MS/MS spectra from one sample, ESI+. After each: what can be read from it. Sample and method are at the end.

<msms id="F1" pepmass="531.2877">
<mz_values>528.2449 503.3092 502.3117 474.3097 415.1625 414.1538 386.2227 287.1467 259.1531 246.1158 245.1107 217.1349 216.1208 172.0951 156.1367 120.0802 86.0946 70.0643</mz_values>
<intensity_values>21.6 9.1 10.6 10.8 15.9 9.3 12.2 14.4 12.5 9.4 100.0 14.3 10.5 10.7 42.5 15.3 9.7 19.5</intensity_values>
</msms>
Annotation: Low-mass fragments fit 120.0802 C8H10N+, 70.0643 C4H8N+. Retention 4.2 min.

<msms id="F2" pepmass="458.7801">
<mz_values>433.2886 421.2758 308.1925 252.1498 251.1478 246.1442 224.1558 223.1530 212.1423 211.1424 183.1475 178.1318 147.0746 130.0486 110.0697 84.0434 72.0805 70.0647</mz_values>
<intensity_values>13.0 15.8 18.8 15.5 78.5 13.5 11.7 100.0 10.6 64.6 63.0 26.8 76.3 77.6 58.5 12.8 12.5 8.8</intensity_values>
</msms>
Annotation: Low-mass fragments fit 84.0434 C4H6NO+, 72.0805 C4H10N+, 70.0647 C4H8N+. Retention 4.2 min.

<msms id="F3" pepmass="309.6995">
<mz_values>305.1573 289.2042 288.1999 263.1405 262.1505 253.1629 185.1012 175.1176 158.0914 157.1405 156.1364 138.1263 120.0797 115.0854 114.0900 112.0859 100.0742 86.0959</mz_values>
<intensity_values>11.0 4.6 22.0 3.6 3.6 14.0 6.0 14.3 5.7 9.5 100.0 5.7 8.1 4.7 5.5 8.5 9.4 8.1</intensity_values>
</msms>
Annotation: Low-mass fragments fit 86.0959 C5H12N+. Retention 4.2 min.

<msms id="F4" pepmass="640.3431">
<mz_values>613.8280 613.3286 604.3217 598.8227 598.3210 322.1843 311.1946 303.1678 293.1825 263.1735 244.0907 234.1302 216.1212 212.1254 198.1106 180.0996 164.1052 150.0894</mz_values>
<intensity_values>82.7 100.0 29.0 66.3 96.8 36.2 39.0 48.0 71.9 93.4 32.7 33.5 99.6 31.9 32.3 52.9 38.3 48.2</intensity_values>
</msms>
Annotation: Precursor loses 2 H2O to 604.3217. Retention 4.3 min.

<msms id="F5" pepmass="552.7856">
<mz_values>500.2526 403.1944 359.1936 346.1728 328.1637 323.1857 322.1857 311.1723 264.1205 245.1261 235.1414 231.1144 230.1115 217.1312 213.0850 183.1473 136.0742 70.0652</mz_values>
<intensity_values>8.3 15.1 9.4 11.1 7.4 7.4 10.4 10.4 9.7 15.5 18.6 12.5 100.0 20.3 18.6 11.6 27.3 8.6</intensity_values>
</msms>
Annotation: Low-mass fragments fit 70.0652 C4H8N+. Retention 4.3 min.

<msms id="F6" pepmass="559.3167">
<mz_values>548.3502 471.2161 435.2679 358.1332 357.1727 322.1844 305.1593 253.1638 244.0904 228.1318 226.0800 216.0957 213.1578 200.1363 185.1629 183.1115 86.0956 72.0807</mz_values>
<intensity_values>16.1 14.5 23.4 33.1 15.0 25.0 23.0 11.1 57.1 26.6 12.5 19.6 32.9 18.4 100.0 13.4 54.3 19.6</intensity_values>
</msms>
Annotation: Low-mass fragments fit 86.0956 C5H12N+, 72.0807 C4H10N+. Retention 4.3 min.

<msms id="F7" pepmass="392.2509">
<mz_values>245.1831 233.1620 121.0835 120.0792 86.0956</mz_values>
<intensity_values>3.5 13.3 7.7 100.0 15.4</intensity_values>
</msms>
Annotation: Tentative composition C19H35N3NaO4+. Another ion of the same compound would help confirm this. Retention 4.3 min.

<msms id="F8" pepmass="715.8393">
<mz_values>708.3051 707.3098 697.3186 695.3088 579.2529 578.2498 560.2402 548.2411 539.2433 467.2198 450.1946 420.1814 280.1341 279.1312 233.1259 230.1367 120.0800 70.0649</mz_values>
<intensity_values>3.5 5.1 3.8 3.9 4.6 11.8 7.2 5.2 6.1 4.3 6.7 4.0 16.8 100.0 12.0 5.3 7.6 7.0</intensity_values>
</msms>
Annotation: Low-mass fragments fit 120.0800 C8H10N+, 70.0649 C4H8N+. Retention 4.4 min.

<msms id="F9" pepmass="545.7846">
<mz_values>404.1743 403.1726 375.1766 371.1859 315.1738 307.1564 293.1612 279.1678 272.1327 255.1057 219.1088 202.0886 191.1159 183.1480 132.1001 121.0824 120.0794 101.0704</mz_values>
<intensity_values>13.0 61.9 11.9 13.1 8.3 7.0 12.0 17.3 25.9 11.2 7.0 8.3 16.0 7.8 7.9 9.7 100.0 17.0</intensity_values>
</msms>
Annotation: Low-mass fragments fit 101.0704 C4H9N2O+. Retention 4.4 min.

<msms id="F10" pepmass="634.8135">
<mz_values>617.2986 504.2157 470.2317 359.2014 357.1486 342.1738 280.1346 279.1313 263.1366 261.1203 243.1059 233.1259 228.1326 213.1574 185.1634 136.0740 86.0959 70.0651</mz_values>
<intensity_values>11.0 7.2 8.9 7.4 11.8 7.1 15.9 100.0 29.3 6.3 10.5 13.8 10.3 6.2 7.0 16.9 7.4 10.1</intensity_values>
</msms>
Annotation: Low-mass fragments fit 86.0959 C5H12N+, 70.0651 C4H8N+. Retention 4.4 min.

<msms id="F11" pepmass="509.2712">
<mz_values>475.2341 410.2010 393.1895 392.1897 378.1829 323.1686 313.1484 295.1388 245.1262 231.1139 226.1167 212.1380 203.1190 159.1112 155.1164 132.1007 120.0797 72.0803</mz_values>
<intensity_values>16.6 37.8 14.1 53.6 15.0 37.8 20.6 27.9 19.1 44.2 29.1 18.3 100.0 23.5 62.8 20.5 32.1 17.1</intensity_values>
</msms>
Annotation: Low-mass fragments fit 120.0797 C8H10N+, 72.0803 C4H10N+. Retention 4.4 min.

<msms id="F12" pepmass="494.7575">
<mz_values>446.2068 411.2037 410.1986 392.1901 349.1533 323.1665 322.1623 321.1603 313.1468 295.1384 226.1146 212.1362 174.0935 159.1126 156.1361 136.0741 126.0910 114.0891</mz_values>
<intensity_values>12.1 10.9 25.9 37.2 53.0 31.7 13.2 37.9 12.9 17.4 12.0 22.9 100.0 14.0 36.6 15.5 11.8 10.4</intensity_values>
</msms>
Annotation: Low-mass fragments fit 159.1126 C7H15N2O2+, 126.0910 C7H12NO+. Retention 4.5 min.

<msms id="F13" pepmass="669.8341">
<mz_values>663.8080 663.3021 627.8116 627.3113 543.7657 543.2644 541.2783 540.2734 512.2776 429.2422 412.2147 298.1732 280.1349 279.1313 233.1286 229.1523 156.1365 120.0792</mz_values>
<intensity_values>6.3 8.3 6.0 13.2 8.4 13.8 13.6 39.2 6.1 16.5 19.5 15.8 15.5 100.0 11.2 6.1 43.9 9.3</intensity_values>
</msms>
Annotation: Unknown. Retention 4.5 min.

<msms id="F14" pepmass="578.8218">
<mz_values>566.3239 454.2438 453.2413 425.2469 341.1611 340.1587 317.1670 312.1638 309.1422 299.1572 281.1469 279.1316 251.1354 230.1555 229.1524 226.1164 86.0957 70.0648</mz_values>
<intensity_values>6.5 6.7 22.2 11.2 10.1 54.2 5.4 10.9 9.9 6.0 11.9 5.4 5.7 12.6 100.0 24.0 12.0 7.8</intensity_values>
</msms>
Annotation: Low-mass fragments fit 86.0957 C5H12N+, 70.0648 C4H8N+. Retention 4.6 min.

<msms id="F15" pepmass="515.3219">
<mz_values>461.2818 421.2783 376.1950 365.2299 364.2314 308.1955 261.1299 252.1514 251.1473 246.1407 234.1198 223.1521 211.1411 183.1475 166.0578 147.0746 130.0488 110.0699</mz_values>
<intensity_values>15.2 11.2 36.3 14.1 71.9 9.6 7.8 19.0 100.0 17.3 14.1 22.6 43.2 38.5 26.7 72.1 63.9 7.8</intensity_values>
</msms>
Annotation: Low-mass fragments fit 130.0488 C5H8NO3+. Retention 4.6 min.

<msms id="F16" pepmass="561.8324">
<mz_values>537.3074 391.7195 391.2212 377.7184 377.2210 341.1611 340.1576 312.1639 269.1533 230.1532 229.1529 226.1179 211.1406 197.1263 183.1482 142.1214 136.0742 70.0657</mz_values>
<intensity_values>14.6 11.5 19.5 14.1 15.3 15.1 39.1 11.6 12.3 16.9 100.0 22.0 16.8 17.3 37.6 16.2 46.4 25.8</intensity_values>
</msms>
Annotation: Low-mass fragments fit 70.0657 C4H8N+. Retention 4.6 min.

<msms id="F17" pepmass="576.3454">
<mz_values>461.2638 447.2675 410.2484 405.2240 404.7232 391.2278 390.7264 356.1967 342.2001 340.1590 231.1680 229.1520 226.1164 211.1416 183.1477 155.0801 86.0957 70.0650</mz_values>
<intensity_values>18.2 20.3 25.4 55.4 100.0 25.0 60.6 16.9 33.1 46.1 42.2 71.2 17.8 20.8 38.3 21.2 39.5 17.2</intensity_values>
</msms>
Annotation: Low-mass fragments fit 86.0957 C5H12N+, 70.0650 C4H8N+. Retention 4.6 min.

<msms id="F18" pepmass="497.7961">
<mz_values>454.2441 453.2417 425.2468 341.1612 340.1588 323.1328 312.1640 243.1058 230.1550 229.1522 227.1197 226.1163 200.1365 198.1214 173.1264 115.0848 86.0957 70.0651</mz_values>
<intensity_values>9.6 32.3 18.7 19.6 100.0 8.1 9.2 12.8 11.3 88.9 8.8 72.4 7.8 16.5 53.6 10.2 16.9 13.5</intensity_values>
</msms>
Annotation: Low-mass fragments fit 86.0957 C5H12N+, 70.0651 C4H8N+. Retention 4.6 min.

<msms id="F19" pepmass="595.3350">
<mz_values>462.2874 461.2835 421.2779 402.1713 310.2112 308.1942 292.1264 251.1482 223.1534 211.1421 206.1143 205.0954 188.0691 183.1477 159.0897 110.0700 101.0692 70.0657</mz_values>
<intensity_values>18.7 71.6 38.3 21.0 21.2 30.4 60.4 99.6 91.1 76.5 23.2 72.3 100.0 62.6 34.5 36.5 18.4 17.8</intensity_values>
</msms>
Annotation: Unknown. Retention 4.6 min.

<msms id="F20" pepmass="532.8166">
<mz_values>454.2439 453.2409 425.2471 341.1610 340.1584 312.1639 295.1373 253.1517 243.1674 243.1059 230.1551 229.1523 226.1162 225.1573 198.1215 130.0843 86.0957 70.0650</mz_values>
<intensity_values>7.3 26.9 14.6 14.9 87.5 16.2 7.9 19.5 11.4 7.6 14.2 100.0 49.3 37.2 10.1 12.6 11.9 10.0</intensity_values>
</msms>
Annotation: Low-mass fragments fit 86.0957 C5H12N+, 70.0650 C4H8N+. Retention 4.7 min.

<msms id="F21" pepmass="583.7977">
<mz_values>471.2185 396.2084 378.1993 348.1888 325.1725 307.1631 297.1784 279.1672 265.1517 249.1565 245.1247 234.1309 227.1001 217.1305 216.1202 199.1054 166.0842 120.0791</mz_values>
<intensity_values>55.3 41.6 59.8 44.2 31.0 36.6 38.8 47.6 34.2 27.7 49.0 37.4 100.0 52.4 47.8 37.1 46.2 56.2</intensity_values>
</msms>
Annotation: Not annotated. Retention 4.7 min.

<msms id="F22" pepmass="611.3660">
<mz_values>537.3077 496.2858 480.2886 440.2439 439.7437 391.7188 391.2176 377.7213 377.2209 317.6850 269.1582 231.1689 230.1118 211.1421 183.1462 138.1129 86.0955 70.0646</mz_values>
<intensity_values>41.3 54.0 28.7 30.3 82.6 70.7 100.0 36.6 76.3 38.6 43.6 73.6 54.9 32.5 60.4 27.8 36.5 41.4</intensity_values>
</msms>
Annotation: Tentative composition C28H56N2O10P+. Another ion of the same compound would help confirm this. Retention 4.7 min.

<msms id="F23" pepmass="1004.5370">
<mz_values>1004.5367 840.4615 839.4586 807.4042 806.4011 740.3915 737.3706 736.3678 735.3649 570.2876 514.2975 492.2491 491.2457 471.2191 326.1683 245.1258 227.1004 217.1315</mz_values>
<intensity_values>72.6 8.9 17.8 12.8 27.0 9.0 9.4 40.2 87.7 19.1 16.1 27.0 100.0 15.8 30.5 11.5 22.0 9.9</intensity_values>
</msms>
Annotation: Tentative composition C49H82NO20+. A better scan would help confirm this. Confidence 0.67. Retention 4.7 min.
Peaks:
471.2191 C23H35O10+
491.2457 C23H39O11+
514.2975 C26H44NO9+
570.2876 C28H44NO11+
740.3915 C30H62NO19+
806.4011 C34H64NO20+
1004.5367 C49H82NO20+ precursor

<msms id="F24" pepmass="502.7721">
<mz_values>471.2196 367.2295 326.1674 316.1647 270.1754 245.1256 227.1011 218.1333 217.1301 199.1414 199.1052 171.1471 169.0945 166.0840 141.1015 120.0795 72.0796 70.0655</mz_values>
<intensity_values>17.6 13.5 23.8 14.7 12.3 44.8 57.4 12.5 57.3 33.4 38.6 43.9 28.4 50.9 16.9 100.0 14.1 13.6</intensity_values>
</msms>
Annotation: Low-mass fragments fit 70.0655 C4H8N+. Retention 4.8 min.

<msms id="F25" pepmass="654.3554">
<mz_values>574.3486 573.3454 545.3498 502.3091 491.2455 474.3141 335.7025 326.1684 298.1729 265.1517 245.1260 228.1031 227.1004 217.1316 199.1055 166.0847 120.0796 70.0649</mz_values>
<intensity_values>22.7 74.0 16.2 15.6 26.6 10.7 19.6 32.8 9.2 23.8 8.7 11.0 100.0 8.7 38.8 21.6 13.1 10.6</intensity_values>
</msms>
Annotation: Low-mass fragments fit 70.0649 C4H8N+. Retention 4.8 min.

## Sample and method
Source given for the study: food metagenome
Acquired on: maXis
Sample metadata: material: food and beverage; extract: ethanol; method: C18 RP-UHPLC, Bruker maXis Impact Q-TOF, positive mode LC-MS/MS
Study: Global Foodomics dataset 3500
Keywords: food
